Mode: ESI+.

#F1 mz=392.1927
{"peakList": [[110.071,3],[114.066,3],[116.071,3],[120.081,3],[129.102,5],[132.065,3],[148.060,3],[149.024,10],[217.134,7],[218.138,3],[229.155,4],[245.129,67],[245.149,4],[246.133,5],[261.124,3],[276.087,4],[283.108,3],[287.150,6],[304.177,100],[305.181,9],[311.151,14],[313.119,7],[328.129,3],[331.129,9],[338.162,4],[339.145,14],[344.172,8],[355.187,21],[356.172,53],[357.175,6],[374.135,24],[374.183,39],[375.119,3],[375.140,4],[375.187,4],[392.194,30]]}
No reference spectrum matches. No confident formula. Mass differences fit H2O to 374.183, 2 H2O to 356.172. It comes off at 37 s.

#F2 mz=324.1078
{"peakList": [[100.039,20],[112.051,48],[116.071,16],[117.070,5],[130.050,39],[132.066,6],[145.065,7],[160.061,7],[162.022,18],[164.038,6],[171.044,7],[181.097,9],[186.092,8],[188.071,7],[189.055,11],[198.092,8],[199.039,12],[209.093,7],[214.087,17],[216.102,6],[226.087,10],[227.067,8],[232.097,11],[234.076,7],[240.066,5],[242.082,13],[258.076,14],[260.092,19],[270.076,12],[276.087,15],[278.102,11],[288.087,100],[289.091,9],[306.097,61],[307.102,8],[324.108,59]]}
Ion C15H18NO7+, likely [M+H]+ of C15H17NO7; structure open. Confidence 0.71. It comes off at 38 s.
Peak assignments: m/z 100.039 C4H6NO2+; m/z 116.071 C5H10NO2+; m/z 117.070 C9H9+; m/z 130.050 C5H8NO3+ (C10H10O4 lost); m/z 132.066 C5H10NO3+ (C10H8O4 lost); m/z 145.065 C10H9O+ (C5H9NO6 lost); m/z 160.061 C6H10NO4+ (C9H8O3 lost); m/z 171.044 C11H7O2+ (C4H11NO5 lost); m/z 186.092 C12H12NO+ (C3H6O6 lost); m/z 188.071 C11H10NO2+ (C4H8O5 lost); m/z 189.055 C11H9O3+ (C4H9NO4 lost); m/z 198.092 C13H12NO+ (C2H6O6 lost); m/z 199.039 C12H7O3+ (C3H11NO4 lost); m/z 214.087 C13H12NO2+ (C2H6O5 lost); m/z 216.102 C13H14NO2+ (C2H4O5 lost); m/z 226.087 C14H12NO2+ (CH6O5 lost); m/z 232.097 C13H14NO3+ (C2H4O4 lost); m/z 234.076 C12H12NO4+ (C3H6O3 lost); m/z 240.066 C14H10NO3+ (CH8O4 lost); m/z 242.082 C14H12NO3+ (CH6O4 lost); m/z 258.076 C14H12NO4+ (CH6O3 lost); m/z 260.092 C14H14NO4+ (CH2O2 + H2O lost); m/z 270.076 C15H12NO4+ (3 H2O lost); m/z 276.087 C14H14NO5+ (CH4O2 lost); m/z 278.102 C14H16NO5+ (CH2O2 lost); m/z 288.087 C15H14NO5+ (2 H2O lost); m/z 306.097 C15H16NO6+ (H2O lost); m/z 324.108 C15H18NO7+ (precursor)

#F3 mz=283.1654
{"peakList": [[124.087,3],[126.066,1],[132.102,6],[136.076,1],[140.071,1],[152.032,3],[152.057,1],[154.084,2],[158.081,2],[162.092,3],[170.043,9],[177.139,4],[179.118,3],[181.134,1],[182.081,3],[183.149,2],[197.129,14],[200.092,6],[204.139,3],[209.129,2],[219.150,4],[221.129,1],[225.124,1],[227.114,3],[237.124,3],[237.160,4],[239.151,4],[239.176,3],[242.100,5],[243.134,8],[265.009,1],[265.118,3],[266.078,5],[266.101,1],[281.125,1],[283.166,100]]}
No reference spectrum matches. No confident formula. Mass differences fit CO2 to 239.176, CH2O2 to 237.160, C2H6O to 237.124, CH2O2 + H2O to 219.150. Small ions: 158.081 C7H12NO3+, 140.071 C7H10NO2+, 136.076 C8H10NO+, 132.102 C6H14NO2+, 124.087 C6H10N3+. It comes off at 41 s.

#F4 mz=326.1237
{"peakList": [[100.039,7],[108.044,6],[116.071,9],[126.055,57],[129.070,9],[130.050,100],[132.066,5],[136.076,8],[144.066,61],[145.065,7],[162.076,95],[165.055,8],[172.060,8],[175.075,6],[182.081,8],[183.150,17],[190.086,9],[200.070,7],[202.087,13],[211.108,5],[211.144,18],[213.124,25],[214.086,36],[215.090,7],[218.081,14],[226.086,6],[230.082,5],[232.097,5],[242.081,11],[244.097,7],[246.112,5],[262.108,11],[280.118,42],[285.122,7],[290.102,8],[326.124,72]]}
Ion C15H20NO7+, likely [M+H]+ of C15H19NO7; structure open. Confidence 0.85. It comes off at 82 s.
Peak assignments: m/z 100.039 C4H6NO2+; m/z 108.044 C6H6NO+; m/z 116.071 C5H10NO2+; m/z 126.055 C6H8NO2+; m/z 129.070 C10H9+ (C5H11NO7 lost); m/z 130.050 C5H8NO3+ (C10H12O4 lost); m/z 132.066 C5H10NO3+ (C10H10O4 lost); m/z 136.076 C8H10NO+ (C7H10O6 lost); m/z 144.066 C6H10NO3+ (C9H10O4 lost); m/z 145.065 C10H9O+ (C5H11NO6 lost); m/z 162.076 C6H12NO4+ (C9H8O3 lost); m/z 165.055 C9H9O3+ (C6H11NO4 lost); m/z 172.060 C7H10NO4+ (C8H10O3 lost); m/z 175.075 C11H11O2+ (C4H9NO5 lost); m/z 182.081 C9H12NO3+ (C6H8O4 lost); m/z 190.086 C11H12NO2+ (C4H8O5 lost); m/z 200.070 C12H10NO2+ (C3H10O5 lost); m/z 202.087 C12H12NO2+ (C3H8O5 lost); m/z 214.086 C13H12NO2+ (C2H8O5 lost); m/z 218.081 C12H12NO3+ (C3H8O4 lost); m/z 226.086 C14H12NO2+ (CH8O5 lost); m/z 230.082 C13H12NO3+ (C2H8O4 lost); m/z 232.097 C13H14NO3+ (C2H6O4 lost); m/z 242.081 C14H12NO3+ (CH8O4 lost); m/z 244.097 C14H14NO3+ (CH6O4 lost); m/z 246.112 C14H16NO3+ (CH4O4 lost); m/z 262.108 C14H16NO4+ (CH2O2 + H2O lost); m/z 280.118 C14H18NO5+ (CH2O2 lost); m/z 290.102 C15H16NO5+ (2 H2O lost); m/z 326.124 C15H20NO7+ (precursor)

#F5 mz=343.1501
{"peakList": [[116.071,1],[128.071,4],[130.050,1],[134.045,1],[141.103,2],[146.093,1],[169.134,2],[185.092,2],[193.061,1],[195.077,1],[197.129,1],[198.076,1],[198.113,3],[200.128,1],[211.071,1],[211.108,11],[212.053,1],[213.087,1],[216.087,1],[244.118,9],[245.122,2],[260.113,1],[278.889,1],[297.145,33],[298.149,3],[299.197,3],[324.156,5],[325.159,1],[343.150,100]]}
Ion formula probably C15H23N2O7+. Confidence 0.81. It comes off at 86 s.
Peak assignments: m/z 128.071 C6H10NO2+; m/z 141.103 C7H13N2O+; m/z 169.134 C9H17N2O+ (C6H6O6 lost); m/z 185.092 C8H13N2O3+ (C7H10O4 lost); m/z 198.113 C10H16NO3+ (C5H7NO4 lost); m/z 211.108 C10H15N2O3+ (C5H8O4 lost); m/z 244.118 C11H18NO5+ (C4H5NO2 lost); m/z 260.113 C11H18NO6+ (C4H5NO lost); m/z 297.145 C14H21N2O5+ (CH2O2 lost); m/z 343.150 C15H23N2O7+ (precursor)

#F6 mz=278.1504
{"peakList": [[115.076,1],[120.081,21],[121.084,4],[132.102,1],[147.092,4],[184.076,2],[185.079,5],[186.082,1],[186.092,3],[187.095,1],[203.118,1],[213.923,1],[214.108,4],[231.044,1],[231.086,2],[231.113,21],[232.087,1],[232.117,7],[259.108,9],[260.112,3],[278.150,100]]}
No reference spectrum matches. Ranked ion formulas (unconfirmed): C14H20N3O3+ (score 0.16, explains 61%). Small ions: 147.092 C9H11N2+, 120.081 C8H10N+. Often a marker: 120.081 (phenylalanine immonium); isomers are possible. It comes off at 118 s.

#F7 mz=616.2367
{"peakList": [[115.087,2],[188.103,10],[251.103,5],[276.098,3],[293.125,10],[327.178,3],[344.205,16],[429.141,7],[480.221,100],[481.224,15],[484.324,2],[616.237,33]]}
Tentatively Heterobactin A, NC(=NCCCC(NC(=O)c1cccc(O)c1O)C(=O)NCC(=O)NC1CCCN(O)C1=O)NC(=O)c1cccc(O)c1O or a related isomer (C27H33N7O10, [M+H]+). Class: Carboxylic acids and derivatives. Confidence 0.52. It comes off at 167 s.
Structure candidates for C27H33N7O10 [M+H]+, most likely first: Heterobactin A, NC(=NCCCC(NC(=O)c1cccc(O)c1O)C(=O)NCC(=O)NC1CCCN(O)C1=O)NC(=O)c1cccc(O)c1O, p=0.52; none of these, p=0.48
Peak assignments: m/z 188.103 C7H14N3O3+; m/z 251.103 C12H15N2O4+; m/z 293.125 C13H17N4O4+; m/z 344.205 C13H26N7O4+; m/z 429.141 C20H21N4O7+ (C7H13N3O3 lost); m/z 480.221 C20H30N7O7+ (C7H4O3 lost); m/z 616.237 C27H34N7O10+ (precursor)

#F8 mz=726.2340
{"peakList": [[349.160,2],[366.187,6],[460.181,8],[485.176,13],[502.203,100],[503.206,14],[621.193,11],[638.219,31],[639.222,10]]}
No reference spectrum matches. Ranked ion formulas (unconfirmed): C43H36NO10+ (score 0.52, explains 94%). Top candidate: [M+H]+ of C43H35NO10. If C43H36NO10+: main product ions: 638.219 C40H32NO7+, 621.193 C40H29O7+, 502.203 C33H28NO4+, 485.176 C33H25O4+, 366.187 C26H24NO+. It comes off at 179 s.

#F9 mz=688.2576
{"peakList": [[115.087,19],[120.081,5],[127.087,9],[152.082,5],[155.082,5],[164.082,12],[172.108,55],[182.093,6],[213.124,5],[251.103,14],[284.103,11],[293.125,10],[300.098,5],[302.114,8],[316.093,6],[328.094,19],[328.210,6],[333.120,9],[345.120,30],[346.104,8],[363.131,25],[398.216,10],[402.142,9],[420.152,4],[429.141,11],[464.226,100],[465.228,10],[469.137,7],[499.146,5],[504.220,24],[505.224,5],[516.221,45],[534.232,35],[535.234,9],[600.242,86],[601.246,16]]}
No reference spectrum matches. No confident formula. Small ions: 172.108 C7H14N3O2+, 155.082 C7H11N2O2+, 127.087 C6H11N2O+, 120.081 C8H10N+, 115.087 C5H11N2O+. It comes off at 180 s.

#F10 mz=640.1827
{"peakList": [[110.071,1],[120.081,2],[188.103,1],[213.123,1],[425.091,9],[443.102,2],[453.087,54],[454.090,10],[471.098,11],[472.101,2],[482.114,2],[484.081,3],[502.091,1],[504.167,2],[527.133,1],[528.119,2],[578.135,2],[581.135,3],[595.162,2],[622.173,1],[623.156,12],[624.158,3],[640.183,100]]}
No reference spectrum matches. Ranked ion formulas (unconfirmed): C23H34N3O18+ (score 0.50, explains 93%). Mass differences fit NH3 to 623.156. It comes off at 202 s.

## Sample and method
Sample origin: Rhodococcus sp. OK551
Instrument: Q Exactive
Preparation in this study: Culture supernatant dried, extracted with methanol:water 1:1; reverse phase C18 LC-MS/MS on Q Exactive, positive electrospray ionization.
This injection: strain: Rhodococcus sp. OK551; medium: R2A; method: C18 reverse phase, positive mode, Q Exactive; extract: methanol-water (1:1); material: culture supernatant
Title: Populus trees 153 microbial isolates
